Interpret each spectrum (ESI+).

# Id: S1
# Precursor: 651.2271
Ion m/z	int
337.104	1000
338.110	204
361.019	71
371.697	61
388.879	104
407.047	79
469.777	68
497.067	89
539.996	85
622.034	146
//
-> Ion formula probably C36H36NaO10+. A better scan would help confirm this. Estimated probability 0.69. RT = 17.3 min

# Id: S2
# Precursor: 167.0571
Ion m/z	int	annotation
133.014	755	C4H5O5+
133.084	113
134.012	70
149.051	97
151.023	1000	C4H7O6+
153.007	66
153.026	103
165.132	87
167.056	96	precursor
//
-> Ion formula probably C5H11O6+. A better scan would help confirm this. Estimated probability 0.69. RT = 18.0 min

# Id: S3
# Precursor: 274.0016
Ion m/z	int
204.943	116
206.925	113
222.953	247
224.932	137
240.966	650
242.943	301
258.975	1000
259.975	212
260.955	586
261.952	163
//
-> Reads as inorganic or metal-containing ion. Estimated probability 0.80. RT = 18.0 min

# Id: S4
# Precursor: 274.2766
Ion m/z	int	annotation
102.087	38
105.035	32
106.086	32	C4H12NO2+
149.057	20
205.040	19
212.239	19	C14H30N+
230.247	67	C14H32NO+
256.263	180	C16H34NO+
257.266	27
274.275	1000	precursor
//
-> Ion formula probably C16H36NO2+. Estimated probability 0.59. RT = 18.3 min

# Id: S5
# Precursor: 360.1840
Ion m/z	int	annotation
105.033	851	C7H5O+
106.036	62
114.089	55
153.004	46
163.043	49
163.075	1000	C10H11O2+
164.078	126
224.062	61
228.896	71
274.227	62
//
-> [M+NH4]+ of C20H22O5; probably Di(propylene glycol) dibenzoate, CC(COCC(C)OC(=O)c1ccccc1)OC(=O)c1ccccc1 or a near isomer. Likely class: Benzene and substituted derivatives. Estimated probability 0.80. RT = 18.4 min.
Ranked candidates for C20H22O5 [M+NH4]+: Di(propylene glycol) dibenzoate, CC(COCC(C)OC(=O)c1ccccc1)OC(=O)c1ccccc1 33% | 2-(2-benzoyloxypropoxy)propyl benzoate, CC(COC(=O)c1ccccc1)OCC(C)OC(=O)c1ccccc1 14% | 2-(1-benzoyloxypropan-2-yloxy)propyl benzoate, CC(COC(=O)c1ccccc1)OC(C)COC(=O)c1ccccc1 6% | 3-(3-benzoyloxypropoxy)propyl benzoate, O=C(OCCCOCCCOC(=O)c1ccccc1)c1ccccc1 4% | not listed 43%

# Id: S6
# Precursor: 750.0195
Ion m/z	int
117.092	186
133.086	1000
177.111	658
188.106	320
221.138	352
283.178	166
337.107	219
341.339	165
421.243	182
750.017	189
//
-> No confident match or formula. RT = 19.1 min

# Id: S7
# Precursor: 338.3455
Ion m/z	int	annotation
95.085	512	C7H11+
107.086	446	C8H11+
109.100	508	C8H13+
111.080	729	C7H11O+
121.100	695	C9H13+
128.105	416
135.115	756	C10H15+
149.132	651	C11H17+
321.318	565	C22H41O+
338.341	1000	precursor
//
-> C22H44NO+; most likely C22H43NO as [M+H]+. No structure assigned. Likely class: Fatty Acyls. Estimated probability 0.93. RT = 19.6 min

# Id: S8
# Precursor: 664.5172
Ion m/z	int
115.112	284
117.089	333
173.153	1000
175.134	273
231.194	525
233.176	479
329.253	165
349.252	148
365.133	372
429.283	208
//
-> Formula candidates: C39H70NO7+ (score 0.30, explains 85%). RT = 19.6 min

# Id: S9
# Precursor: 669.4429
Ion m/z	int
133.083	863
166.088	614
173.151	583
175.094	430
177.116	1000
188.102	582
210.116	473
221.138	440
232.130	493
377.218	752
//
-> Ion formula probably C35H67NaO8P+. This ion alone may not settle the call. RT = 19.9 min

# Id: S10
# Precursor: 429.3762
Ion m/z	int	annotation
131.086	78	C10H11+
159.118	73	C12H15+
175.112	88	C12H15O+
215.180	63	C16H23+
247.243	64	C18H31+
298.164	68
393.354	122	C29H45+
411.363	243	C29H47O+
412.372	99
429.372	1000	precursor
//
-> Ion formula probably C29H49O2+. Estimated probability 0.60. RT = 20.0 min

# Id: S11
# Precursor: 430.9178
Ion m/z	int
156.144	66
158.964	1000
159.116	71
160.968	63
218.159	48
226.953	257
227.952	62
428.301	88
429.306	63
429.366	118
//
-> Reads as inorganic or metal-containing ion. A better scan would help confirm this. Estimated probability 0.67. RT = 20.2 min

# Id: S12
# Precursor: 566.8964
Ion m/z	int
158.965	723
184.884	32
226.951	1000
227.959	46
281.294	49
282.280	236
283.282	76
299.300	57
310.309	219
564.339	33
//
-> Likely salt cluster ion: C8O8F12Na5+. Estimated probability 0.82. RT = 20.2 min

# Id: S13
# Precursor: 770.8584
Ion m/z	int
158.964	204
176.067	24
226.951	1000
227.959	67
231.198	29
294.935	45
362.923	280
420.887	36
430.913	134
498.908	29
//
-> Likely salt cluster ion: C11H7O18F6Na10+. A better scan would help confirm this. Estimated probability 0.88. RT = 20.3 min

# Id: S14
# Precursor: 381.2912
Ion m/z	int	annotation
112.076	208	C6H10NO+
126.090	300
180.100	158
234.113	402
236.129	143	C13H18NO3+
263.137	141
279.169	202	C15H23N2O3+
291.170	754
292.173	213
336.227	1000	C18H30N3O3+
//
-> C20H37N4O3+; most likely C20H36N4O3 as [M+H]+. No structure assigned. Estimated probability 0.83. RT = 20.4 min

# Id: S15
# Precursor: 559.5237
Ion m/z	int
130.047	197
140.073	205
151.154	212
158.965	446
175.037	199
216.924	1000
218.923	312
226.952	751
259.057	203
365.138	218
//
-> Reads as inorganic or metal-containing ion. A better scan would help confirm this. Estimated probability 0.67. RT = 20.4 min

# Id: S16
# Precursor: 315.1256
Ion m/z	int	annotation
105.033	364	C7H5O+
149.060	1000	C9H9O2+
150.060	228
195.899	60
199.943	66
208.883	68
274.891	57
285.158	64
294.879	89
297.910	58
//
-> [M+H]+ of C18H18O5; probably Diethylene glycol dibenzoate, O=C(OCCOCCOC(=O)c1ccccc1)c1ccccc1 or a near isomer. Estimated probability 0.84. RT = 20.9 min.
Ranked candidates for C18H18O5 [M+H]+: Diethylene glycol dibenzoate, O=C(OCCOCCOC(=O)c1ccccc1)c1ccccc1 42% | not listed 58%

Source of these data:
Study organism: Colostethus panamansis
Acquired on: maXis
Run details: extract: ethyl acetate; setting: ventral skin; medium: R2A broth
Title: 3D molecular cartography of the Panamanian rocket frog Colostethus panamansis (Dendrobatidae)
